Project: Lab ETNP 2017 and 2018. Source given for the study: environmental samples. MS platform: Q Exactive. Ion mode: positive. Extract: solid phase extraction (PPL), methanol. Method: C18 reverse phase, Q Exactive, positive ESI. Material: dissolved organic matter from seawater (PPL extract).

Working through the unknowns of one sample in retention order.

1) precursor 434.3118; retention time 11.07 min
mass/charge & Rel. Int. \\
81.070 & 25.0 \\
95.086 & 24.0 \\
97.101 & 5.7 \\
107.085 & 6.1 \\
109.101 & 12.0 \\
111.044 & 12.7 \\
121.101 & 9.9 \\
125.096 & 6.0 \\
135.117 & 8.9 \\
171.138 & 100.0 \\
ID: Ion formula probably C22H44NO7+.
Fragment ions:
81.070 C6H9+
95.086 C7H11+
97.101 C7H13+
107.085 C8H11+
109.101 C8H13+
111.044 C6H7O2+
121.101 C9H13+
125.096 C8H13O+
135.117 C10H15+
171.138 C10H19O2+
Chance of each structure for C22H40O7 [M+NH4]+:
Agaric Acid, CCCCCCCCCCCCCCCCC(C(=O)O)C(O)(CC(=O)O)C(=O)O 0.09
CCC1OC(=O)C(C)C(O)C(C)C(C)C(C)(O)CC(C)C(=O)C(C)C(O)C1(C)O 0.04
not listed 0.87

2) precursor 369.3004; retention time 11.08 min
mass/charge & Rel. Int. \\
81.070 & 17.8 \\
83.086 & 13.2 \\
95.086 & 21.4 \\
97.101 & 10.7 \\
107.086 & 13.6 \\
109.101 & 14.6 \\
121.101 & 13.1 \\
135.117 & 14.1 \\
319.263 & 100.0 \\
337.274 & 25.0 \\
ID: Likely formula C22H40O4 ([M+H]+, ion C22H41O4+).
Fragment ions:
81.070 C6H9+
83.086 C6H11+
95.086 C7H11+
97.101 C7H13+
107.086 C8H11+
109.101 C8H13+
121.101 C9H13+
135.117 C10H15+
319.263 C21H35O2+ (loss of CH6O2)
337.274 C21H37O3+ (loss of CH4O)

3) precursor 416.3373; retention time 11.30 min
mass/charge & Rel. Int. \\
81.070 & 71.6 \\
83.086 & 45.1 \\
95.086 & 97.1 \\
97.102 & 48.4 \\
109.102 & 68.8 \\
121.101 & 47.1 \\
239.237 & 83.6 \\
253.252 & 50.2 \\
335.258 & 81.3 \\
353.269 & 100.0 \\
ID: Likely formula C23H42O5 ([M+NH4]+, ion C23H46NO5+).
Fragment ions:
81.070 C6H9+
83.086 C6H11+
95.086 C7H11+
97.102 C7H13+
109.102 C8H13+
121.101 C9H13+
239.237 C16H31O+
253.252 C17H33O+
335.258 C21H35O3+ (loss of C2H11NO2)
353.269 C21H37O4+ (loss of C2H9NO)

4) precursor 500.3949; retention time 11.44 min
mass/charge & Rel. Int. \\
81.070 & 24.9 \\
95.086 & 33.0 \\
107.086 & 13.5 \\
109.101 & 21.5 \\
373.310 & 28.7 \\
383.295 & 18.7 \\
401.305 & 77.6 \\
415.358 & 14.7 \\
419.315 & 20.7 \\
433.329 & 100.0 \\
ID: Likely formula C28H50O6 ([M+NH4]+, ion C28H54NO6+).
Fragment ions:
81.070 C6H9+
95.086 C7H11+
107.086 C8H11+
109.101 C8H13+
373.310 C25H41O2+
383.295 C26H39O2+
401.305 C26H41O3+ (loss of C2H13NO3)
419.315 C26H43O4+ (loss of C2H11NO2)

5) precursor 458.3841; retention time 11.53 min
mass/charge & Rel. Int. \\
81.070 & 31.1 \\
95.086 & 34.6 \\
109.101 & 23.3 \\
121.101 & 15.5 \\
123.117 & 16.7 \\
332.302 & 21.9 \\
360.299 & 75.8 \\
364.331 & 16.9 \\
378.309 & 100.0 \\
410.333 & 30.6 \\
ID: Ion formula C26H52NO5+; adduct and structure open. This scan alone may not settle the call. Some main peaks are unassigned, so the spectrum may be mixed.

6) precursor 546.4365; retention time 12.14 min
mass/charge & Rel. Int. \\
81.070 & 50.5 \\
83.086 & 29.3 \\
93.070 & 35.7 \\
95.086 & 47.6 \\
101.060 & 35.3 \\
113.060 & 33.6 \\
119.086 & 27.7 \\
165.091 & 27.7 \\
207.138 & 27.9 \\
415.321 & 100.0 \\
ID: Likely formula C30H56O7 ([M+NH4]+, ion C30H60NO7+). This scan alone may not settle the call.
Fragment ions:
81.070 C6H9+
83.086 C6H11+
93.070 C7H9+
95.086 C7H11+
101.060 C5H9O2+
113.060 C6H9O2+
119.086 C9H11+
165.091 C10H13O2+
207.138 C13H19O2+
415.321 C27H43O3+

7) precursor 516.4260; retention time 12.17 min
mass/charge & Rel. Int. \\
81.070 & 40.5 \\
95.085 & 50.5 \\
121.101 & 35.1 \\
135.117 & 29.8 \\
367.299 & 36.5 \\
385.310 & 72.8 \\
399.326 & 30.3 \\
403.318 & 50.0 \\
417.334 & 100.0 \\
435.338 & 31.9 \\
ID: Likely formula C29H54O6 ([M+NH4]+, ion C29H58NO6+). Class: Fatty Acyls. This scan alone may not settle the call.
Fragment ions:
81.070 C6H9+
95.085 C7H11+
121.101 C9H13+
135.117 C10H15+
385.310 C26H41O2+
399.326 C27H43O2+

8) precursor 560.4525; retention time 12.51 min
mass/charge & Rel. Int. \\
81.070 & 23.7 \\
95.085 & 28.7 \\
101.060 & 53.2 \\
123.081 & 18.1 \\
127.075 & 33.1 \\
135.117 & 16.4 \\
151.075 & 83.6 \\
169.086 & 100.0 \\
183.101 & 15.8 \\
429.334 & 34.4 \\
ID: Ranked ion formulas (unconfirmed): C31H62NO7+ (90% of fragment height). Assuming C31H62NO7+: fragments: 183.101 C10H15O3+, 169.086 C9H13O3+, 151.075 C9H11O2+, 135.117 C10H15+, 127.075 C7H11O2+, 123.081 C8H11O+, 101.060 C5H9O2+, 95.085 C7H11+, 81.070 C6H9+.

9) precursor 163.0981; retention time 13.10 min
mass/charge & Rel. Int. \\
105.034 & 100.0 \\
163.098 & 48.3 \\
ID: Ion formula probably C8H11N4+.
